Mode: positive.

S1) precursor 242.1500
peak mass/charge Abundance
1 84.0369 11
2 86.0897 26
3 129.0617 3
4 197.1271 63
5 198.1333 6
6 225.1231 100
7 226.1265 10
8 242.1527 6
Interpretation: Tentatively CC(C)CC1NC(=O)C(CCC(N)=O)NC1=O or a related isomer (C11H19N3O3, [M+H]+). Likely class: Carboxylic acids and derivatives. A better scan would help confirm this. tR 1.1 min.
Peak assignments: 225.1231: C11H17N2O3+ (loss of NH3); 197.1271: C10H17N2O2+ (loss of CH3NO)
Possible structures for C11H19N3O3 [M+H]+ (probability): 63% CC(C)CC1NC(=O)C(CCC(N)=O)NC1=O; 37% not listed

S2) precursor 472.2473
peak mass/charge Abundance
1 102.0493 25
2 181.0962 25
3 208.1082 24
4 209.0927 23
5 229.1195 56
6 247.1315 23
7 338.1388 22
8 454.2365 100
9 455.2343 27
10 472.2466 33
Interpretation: Ranked ion formulas (unconfirmed): C22H38N3O6S+ (85% of fragment height). Mass differences fit H2O to 454.2365. tR 0.9 min.

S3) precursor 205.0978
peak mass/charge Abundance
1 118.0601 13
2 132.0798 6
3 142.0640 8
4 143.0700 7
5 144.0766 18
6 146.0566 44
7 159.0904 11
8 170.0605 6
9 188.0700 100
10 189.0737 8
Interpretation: Likely Tryptophan, NC(Cc1c[nH]c2ccccc12)C(=O)O (C11H12N2O2, [M+H]+). Likely class: Indoles and derivatives. A better scan would help confirm this. tR 1.0 min.
Peak assignments: 188.0700: C11H10NO2+ (loss of NH3); 170.0605: C11H8NO+ (loss of H2O + NH3); 159.0904: C10H11N2+ tryptophan immonium; 142.0640: C10H8N+ (loss of CH5NO2); 132.0798: C9H10N+ (piece *Cc1c[nH]c2ccccc12)
Possible structures for C11H12N2O2 [M+H]+ (probability): 87% Tryptophan, NC(Cc1c[nH]c2ccccc12)C(=O)O; 13% not listed

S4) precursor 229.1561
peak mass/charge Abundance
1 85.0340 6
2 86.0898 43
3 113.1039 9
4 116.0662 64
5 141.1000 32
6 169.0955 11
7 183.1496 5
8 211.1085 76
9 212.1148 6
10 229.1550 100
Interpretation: Ion formula probably C11H21N2O3+. A better scan would help confirm this. Much of the strong signal is not assigned to this ion. tR 0.7 min.

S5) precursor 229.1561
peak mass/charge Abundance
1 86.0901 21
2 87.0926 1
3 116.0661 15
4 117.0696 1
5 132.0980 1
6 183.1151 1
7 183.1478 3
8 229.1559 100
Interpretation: C11H21N2O3+; most likely C11H20N2O3 as [M+H]+. No structure assigned. tR 0.6 min.

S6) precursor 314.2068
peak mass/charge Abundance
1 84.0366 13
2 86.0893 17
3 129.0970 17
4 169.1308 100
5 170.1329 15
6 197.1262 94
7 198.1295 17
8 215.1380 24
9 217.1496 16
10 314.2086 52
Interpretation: Composition C15H28N3O4+; not identified further. A better scan would help confirm this. Much of the strong signal is not assigned to this ion. tR 1.1 min.

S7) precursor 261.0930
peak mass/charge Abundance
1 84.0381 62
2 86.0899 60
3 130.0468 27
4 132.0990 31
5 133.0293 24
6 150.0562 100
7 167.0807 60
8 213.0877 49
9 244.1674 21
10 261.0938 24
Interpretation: Mass differences fit CH4S to 213.0877. tR 1.0 min.

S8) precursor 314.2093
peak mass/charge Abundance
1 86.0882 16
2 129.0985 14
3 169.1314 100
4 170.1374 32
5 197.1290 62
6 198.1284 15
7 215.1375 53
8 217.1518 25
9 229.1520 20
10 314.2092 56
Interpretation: Composition C15H28N3O4+; not identified further. A better scan would help confirm this. Much of the strong signal is not assigned to this ion. tR 1.1 min.

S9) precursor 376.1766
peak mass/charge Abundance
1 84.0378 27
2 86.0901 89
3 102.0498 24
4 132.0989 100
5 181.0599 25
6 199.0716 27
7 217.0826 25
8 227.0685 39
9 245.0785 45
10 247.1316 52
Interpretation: Mass differences fit C5H7NO3 to 247.1316. tR 0.7 min.

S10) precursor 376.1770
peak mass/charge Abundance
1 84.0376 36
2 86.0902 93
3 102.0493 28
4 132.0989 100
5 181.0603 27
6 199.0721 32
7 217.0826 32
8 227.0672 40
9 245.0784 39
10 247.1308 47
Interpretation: Unassigned. tR 0.7 min.

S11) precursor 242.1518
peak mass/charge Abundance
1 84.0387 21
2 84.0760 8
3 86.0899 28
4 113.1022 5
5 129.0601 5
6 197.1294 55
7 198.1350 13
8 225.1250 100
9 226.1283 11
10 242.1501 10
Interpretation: Ion formula probably C11H20N3O3+. A better scan would help confirm this. tR 1.1 min.

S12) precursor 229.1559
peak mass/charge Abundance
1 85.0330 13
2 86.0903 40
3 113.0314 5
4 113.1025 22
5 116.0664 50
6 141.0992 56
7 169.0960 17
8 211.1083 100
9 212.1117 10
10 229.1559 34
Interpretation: Composition C11H21N2O3+; not identified further. A better scan would help confirm this. Much of the strong signal is not assigned to this ion. tR 0.7 min.

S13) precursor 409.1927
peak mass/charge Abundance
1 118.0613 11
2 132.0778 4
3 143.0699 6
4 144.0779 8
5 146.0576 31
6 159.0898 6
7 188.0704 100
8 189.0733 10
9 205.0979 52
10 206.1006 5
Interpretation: Possibly a dimer of the ion at 205.0979. tR 0.8 min.

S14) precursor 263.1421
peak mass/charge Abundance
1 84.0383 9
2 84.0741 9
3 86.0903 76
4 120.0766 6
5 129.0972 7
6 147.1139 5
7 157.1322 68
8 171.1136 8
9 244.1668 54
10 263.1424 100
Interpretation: Ion formula probably C11H23N2O3S+. A better scan would help confirm this. tR 1.0 min.

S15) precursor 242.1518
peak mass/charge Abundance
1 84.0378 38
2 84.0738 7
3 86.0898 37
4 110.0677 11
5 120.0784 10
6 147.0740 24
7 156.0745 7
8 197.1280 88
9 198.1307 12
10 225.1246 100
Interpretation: Ion formula probably C11H20N3O3+. A better scan would help confirm this. tR 1.1 min.

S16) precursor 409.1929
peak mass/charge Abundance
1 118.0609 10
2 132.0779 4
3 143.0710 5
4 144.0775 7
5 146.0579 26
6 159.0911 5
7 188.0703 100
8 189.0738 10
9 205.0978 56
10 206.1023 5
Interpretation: Possibly a dimer of the ion at 205.0978. tR 0.8 min.

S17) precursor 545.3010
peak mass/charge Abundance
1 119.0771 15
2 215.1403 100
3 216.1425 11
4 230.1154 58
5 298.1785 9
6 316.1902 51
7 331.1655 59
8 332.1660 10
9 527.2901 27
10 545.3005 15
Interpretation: Ranked ion formulas (unconfirmed): C25H45N4O7S+ (96% of fragment height). Mass differences fit H2O to 527.2901. tR 0.9 min.

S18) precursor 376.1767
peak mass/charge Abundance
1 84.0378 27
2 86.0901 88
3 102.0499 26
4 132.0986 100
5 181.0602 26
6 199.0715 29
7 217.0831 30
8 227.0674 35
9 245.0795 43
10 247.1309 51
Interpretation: Unassigned. tR 0.7 min.

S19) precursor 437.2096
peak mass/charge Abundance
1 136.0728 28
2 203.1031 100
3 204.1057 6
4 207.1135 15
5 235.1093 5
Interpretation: Ranked ion formulas (unconfirmed): C22H33N2O5S+ (92% of fragment height). tR 0.5 min.

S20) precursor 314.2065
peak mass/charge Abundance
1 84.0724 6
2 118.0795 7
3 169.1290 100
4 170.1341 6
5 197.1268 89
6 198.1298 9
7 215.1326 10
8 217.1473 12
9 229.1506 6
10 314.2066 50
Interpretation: Composition C15H28N3O4+; not identified further. A better scan would help confirm this. tR 1.1 min.

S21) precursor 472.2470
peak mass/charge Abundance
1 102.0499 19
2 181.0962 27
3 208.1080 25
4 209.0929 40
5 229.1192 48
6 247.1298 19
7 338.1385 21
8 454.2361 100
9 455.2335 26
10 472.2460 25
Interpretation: Ranked ion formulas (unconfirmed): C22H38N3O6S+ (83% of fragment height). Mass differences fit H2O to 454.2361. tR 0.8 min.

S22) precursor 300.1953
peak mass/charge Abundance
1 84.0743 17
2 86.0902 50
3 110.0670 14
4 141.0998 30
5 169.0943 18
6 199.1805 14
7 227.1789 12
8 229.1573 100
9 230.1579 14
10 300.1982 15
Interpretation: Ion formula probably C19H26NO2+. Much of the strong signal is not assigned to this ion. tR 1.1 min.

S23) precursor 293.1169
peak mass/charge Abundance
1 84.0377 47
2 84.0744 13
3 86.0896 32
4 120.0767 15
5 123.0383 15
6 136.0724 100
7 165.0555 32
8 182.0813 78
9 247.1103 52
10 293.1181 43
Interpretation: Ranked ion formulas (unconfirmed): C11H21N2O5S+ (54% of fragment height). Mass differences fit CH2O2 to 247.1103. tR 1.1 min.

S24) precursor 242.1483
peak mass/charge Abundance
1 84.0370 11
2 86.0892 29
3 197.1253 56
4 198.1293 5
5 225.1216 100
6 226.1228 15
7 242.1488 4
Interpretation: C11H20N3O3+; most likely C11H19N3O3 as [M+H]+. No structure assigned. Much of the strong signal is not assigned to this ion. tR 1.1 min.

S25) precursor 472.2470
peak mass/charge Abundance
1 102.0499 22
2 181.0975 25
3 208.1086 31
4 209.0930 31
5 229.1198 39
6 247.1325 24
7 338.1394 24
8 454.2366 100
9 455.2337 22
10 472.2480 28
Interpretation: Ranked ion formulas (unconfirmed): C22H38N3O6S+ (82% of fragment height). Mass differences fit H2O to 454.2366. tR 0.8 min.

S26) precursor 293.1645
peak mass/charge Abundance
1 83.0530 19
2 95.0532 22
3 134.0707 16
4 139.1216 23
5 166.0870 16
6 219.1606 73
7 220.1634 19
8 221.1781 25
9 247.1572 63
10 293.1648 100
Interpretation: Mass differences fit CH2O2 to 247.1572. tR 0.9 min.

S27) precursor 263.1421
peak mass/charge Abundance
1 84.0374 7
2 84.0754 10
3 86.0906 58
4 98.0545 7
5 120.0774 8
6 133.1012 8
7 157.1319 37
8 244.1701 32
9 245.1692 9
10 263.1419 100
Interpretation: Ion formula probably C11H23N2O3S+. A better scan would help confirm this. tR 1.0 min.

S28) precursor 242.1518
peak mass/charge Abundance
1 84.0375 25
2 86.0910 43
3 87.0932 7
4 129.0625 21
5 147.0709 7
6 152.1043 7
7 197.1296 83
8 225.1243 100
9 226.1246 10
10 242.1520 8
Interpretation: Ion formula probably C11H20N3O3+. A better scan would help confirm this. tR 1.1 min.

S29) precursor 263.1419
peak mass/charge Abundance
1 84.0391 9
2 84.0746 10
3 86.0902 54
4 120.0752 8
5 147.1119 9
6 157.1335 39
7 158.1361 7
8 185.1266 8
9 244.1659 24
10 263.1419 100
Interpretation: Ion formula probably C11H23N2O3S+. A better scan would help confirm this. tR 1.0 min.

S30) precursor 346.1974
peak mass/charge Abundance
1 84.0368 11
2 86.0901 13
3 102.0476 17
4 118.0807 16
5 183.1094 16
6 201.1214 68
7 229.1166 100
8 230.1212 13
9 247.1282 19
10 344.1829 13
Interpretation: C15H28N3O6+; most likely C15H27N3O6 as [M+H]+. No structure assigned. tR 1.2 min.
Peak assignments: 247.1282: C10H19N2O5+ (loss of C5H9NO); 229.1166: C10H17N2O4+; 201.1214: C9H17N2O3+
Possible structures for C15H27N3O6 [M+H]+ (probability): 8% Val-Glu-Val, CC(C)C(N)C(=O)NC(CCC(=O)O)C(=O)NC(C(=O)O)C(C)C; 3% Glu-Val-Val, CC(C)C(NC(=O)C(NC(=O)C(N)CCC(=O)O)C(C)C)C(=O)O; 89% not listed

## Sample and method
Source given for the study: Homo sapiens
Instrument: maXis
Study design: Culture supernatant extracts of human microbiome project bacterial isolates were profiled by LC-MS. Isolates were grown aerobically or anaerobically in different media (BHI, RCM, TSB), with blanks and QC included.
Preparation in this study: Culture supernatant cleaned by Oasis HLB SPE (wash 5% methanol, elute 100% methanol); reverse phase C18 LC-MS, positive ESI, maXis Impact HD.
Run details: medium: tryptic soy broth; method: C18 reverse phase, positive ESI, maXis Impact HD; setting: aerobic; strain: Staphylococcus epidermidis E13A; extract: SPE, 100% methanol elution; material: culture supernatant
Dataset: HMP cultures full set
Tags: bacteria, cultures, gut
